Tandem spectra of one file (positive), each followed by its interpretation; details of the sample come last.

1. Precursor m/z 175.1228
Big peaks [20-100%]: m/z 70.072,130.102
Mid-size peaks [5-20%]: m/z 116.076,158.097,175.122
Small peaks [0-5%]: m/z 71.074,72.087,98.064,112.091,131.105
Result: Mass differences fit CH3NO to 130.102. Elutes at 0.4 min.

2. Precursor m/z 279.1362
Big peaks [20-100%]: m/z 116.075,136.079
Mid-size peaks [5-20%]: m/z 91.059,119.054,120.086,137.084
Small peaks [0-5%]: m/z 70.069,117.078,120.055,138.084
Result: Composition C14H19N2O4+; not identified further. A better scan would help confirm this. Much of the strong signal is not assigned to this ion. Elutes at 2.4 min.

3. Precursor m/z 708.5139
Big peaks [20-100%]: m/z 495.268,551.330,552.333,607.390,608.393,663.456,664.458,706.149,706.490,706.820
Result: Tentative formulas, best first: C37H76NO7P2+ (score 0.08, explains 74%). Mass differences fit C2H7N to 663.456. Elutes at 8.4 min.

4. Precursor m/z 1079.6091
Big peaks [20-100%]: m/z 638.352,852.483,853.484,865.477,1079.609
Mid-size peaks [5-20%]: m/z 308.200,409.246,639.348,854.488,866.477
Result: [M+H]+ of C49H82N12O15; a weak lead is CCC(C)C(NC(=O)C(N)CC(N)=O)C(=O)N1CCCC1C(=O)N1CCCC1C(=O)NC(CC(C)C)C(=O)NC(C(=O)NC(CCC(N)=O)C(=O)NC(C(=O)N1CCCC1C(=O)NC(C(=O)O)C(C)C)C(C)O)C(C)O or something close to it. Class: Polypeptides. Elutes at 3.5 min.
Possible structures for C49H82N12O15 [M+H]+ (probability): CCC(C)C(NC(=O)C(N)CC(N)=O)C(=O)N1CCCC1C(=O)N1CCCC1C(=O)NC(CC(C)C)C(=O)NC(C(=O)NC(CCC(N)=O)C(=O)NC(C(=O)N1CCCC1C(=O)NC(C(=O)O)C(C)C)C(C)O)C(C)O 34%; CC(C)CC(NC(=O)C1CCCN1C(=O)C1CCCN1C(=O)C(CC(C)C)NC(=O)C(N)CC(N)=O)C(=O)NC(C(=O)NC(CCC(N)=O)C(=O)NC(C(=O)N1CCCC1C(=O)NC(C(=O)O)C(C)C)C(C)O)C(C)O (in silico) 3%; none of these 63%

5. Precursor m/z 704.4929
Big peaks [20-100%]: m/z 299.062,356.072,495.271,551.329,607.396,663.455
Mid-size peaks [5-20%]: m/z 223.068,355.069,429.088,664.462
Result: Reads as siloxane background ion. A better scan would help confirm this. Elutes at 8.5 min.

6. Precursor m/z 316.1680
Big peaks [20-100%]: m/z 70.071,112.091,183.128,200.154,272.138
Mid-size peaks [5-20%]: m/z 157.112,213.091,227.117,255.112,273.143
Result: Tentative formulas, best first: C17H22N3O3+ (score 0.14, explains 47%). Elutes at 3.0 min.

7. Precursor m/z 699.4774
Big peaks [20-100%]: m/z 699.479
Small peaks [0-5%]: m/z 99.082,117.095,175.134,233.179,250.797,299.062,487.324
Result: Reads as siloxane background ion. A better scan would help confirm this. Elutes at 7.4 min.

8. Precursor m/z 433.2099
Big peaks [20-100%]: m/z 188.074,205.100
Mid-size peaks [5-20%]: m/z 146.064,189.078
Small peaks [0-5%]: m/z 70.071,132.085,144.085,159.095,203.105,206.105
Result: Ion formula probably C19H30N4NaO6+. Another ion of the same compound would help confirm this. Elutes at 2.5 min.

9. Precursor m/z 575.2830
Big peaks [20-100%]: m/z 70.071,120.085,217.136,226.121,245.132 [C19H17+],331.163,428.216,429.220,573.315,575.282 [C27H39N6O8+ precursor]
Result: Likely formula C27H38N6O8 ([M+H]+, ion C27H39N6O8+). Elutes at 3.0 min.
Possible structures for C27H38N6O8 [M+H]+ (probability): NC(=O)CCC(NC(=O)C1CCCN1C(=O)C1CCCN1C(=O)C(N)Cc1ccccc1)C(=O)NC(CO)C(=O)O 43%; none of these 57%

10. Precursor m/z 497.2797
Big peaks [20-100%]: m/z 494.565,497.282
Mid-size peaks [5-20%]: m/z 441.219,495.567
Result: Ion formula probably C28H43NaO4P+. Another ion of the same compound would help confirm this. Elutes at 7.8 min.

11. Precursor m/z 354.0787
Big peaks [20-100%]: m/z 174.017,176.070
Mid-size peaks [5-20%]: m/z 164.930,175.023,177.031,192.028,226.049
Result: Tentative formulas, best first: C17H17NNaO4S+ (score 0.11, explains 90%). Elutes at 0.5 min.

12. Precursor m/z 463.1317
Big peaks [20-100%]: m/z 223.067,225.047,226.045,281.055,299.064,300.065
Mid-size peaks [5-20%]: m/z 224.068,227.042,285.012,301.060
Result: No annotation. Elutes at 6.7 min.

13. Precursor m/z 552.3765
Big peaks [20-100%]: m/z 183.152,211.148 [C16H19+],229.158 [C16H21O+]
Mid-size peaks [5-20%]: m/z 70.070,136.081,217.140,230.118 [C14H16NO2+],230.162,324.234,552.374 [C28H50N5O6+ precursor]
Result: Likely formula C28H49N5O6 ([M+H]+, ion C28H50N5O6+). Elutes at 3.7 min.
Possible structures for C28H49N5O6 [M+H]+ (probability): CC(C)CC(N)C(=O)N1CCCC1C(=O)NC(CC(C)C)C(=O)N1CCCC1C(=O)NC(CC(C)C)C(=O)O 11%; CCC(C)C(N)C(=O)N1CCCC1C(=O)NC(C(=O)N1CCCC1C(=O)NC(C(=O)O)C(C)CC)C(C)CC (in silico) 4%; none of these 85%

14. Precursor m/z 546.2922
Big peaks [20-100%]: m/z 233.131 [C18H17+],261.126,279.137 [C19H19O2+],376.188
Mid-size peaks [5-20%]: m/z 70.071,116.075,136.080,143.122,183.153,234.135
Result: [M+H]+ of C27H39N5O7; a weak lead is CC(N)C(=O)NC(C(=O)N1CCCC1C(=O)NC(Cc1ccc(O)cc1)C(=O)N1CCCC1C(=O)O)C(C)C or something close to it. Elutes at 3.1 min.
Possible structures for C27H39N5O7 [M+H]+ (probability): CC(N)C(=O)NC(C(=O)N1CCCC1C(=O)NC(Cc1ccc(O)cc1)C(=O)N1CCCC1C(=O)O)C(C)C 63%; none of these 37%

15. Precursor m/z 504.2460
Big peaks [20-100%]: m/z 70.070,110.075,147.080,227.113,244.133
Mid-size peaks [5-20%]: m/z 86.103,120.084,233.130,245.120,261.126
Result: Unknown. Elutes at 2.9 min.

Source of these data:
Species: Staphylococcus aureus
Instrument: maXis
Preparation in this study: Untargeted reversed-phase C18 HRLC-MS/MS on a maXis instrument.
Medium: CA-MHB
Method: RP-C18 untargeted HRLC-MS/MS, maXis
Title: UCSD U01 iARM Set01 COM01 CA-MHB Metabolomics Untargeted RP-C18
